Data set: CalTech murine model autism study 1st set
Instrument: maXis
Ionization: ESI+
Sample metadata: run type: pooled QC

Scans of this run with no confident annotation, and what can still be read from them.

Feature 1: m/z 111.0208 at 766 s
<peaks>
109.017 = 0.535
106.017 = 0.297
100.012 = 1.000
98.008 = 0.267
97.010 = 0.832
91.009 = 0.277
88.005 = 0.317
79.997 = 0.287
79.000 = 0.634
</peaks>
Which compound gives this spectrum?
Ion formula probably C2H8O3P+. A better scan would help confirm this. Much of the strong signal is not assigned to this ion.

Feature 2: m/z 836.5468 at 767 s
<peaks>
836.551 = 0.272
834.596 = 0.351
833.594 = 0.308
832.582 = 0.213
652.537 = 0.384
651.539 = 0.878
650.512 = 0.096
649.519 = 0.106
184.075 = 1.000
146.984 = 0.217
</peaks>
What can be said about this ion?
Likely formula C46H78NO10P ([M+H]+, ion C46H79NO10P+).

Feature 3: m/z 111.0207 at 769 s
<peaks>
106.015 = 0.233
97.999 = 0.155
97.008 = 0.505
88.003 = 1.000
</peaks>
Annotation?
Ion formula probably C2H8O3P+. A better scan would help confirm this. Much of the strong signal is not assigned to this ion.

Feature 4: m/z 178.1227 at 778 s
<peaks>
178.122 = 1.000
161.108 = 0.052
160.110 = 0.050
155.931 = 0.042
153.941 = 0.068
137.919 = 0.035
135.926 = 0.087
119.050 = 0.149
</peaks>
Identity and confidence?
Composition C11H16NO+; not identified further. A better scan would help confirm this.

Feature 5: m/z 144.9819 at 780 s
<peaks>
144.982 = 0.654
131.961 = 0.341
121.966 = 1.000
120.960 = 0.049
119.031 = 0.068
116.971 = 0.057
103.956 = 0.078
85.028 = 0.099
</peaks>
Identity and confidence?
Likely inorganic or metal-containing ion.

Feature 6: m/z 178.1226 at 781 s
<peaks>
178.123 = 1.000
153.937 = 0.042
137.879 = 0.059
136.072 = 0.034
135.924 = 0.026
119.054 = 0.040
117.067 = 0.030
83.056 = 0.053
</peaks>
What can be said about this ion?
Ion formula probably C11H16NO+.

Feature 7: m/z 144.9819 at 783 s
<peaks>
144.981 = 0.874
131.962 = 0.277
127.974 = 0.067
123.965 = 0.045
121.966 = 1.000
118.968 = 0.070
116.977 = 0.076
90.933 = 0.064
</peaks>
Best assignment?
Likely inorganic or metal-containing ion.

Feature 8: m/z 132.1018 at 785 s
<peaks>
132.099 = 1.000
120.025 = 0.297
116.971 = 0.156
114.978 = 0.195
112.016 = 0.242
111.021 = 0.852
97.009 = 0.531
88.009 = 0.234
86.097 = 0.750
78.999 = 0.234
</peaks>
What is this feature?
Precursor loses CH2O2 to 86.097.

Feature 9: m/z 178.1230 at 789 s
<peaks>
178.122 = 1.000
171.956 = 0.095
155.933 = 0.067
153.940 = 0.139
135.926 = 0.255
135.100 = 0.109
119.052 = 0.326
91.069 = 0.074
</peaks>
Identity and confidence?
Composition C11H16NO+; not identified further. A better scan would help confirm this.

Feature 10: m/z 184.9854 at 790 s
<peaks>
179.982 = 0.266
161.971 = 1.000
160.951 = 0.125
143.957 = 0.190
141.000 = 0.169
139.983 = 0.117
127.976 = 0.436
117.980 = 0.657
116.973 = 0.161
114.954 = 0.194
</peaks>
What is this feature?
Likely inorganic or metal-containing ion.

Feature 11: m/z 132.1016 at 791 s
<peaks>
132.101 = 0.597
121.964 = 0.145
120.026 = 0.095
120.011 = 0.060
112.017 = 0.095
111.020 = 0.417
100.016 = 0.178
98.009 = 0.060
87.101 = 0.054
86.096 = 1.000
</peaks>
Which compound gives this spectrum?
[M+H]+ of C6H13NO2; a weak lead is Leucine, CC(C)CC(N)C(=O)O or something close to it. Class: Carboxylic acids and derivatives.
Peak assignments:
86.096 C5H12N+
132.101 C6H14NO2+ (precursor)
Possible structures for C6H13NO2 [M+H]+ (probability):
Leucine, CC(C)CC(N)C(=O)O 0.60
Isoleucine, CCC(C)C(N)C(=O)O 0.08
something else 0.32

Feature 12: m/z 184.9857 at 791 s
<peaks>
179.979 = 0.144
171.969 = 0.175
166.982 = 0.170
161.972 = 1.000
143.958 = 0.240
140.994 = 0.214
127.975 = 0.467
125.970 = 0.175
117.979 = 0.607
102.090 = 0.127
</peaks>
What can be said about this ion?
Likely inorganic or metal-containing ion.

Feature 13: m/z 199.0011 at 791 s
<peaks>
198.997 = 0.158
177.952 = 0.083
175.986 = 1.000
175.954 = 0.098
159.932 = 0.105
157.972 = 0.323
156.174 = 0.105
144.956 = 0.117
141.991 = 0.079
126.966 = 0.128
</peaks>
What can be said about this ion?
Likely inorganic or metal-containing ion.

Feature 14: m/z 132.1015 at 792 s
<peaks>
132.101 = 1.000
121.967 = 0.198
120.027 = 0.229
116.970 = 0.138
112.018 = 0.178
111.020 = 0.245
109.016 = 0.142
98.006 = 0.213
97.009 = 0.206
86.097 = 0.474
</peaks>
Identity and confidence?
Composition C6H14NO2+; not identified further. Much of the strong signal is not assigned to this ion.

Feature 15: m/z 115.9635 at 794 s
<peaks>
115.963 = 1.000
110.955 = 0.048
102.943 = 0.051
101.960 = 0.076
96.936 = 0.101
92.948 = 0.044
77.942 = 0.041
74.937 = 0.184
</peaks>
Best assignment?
Likely inorganic or metal-containing ion.
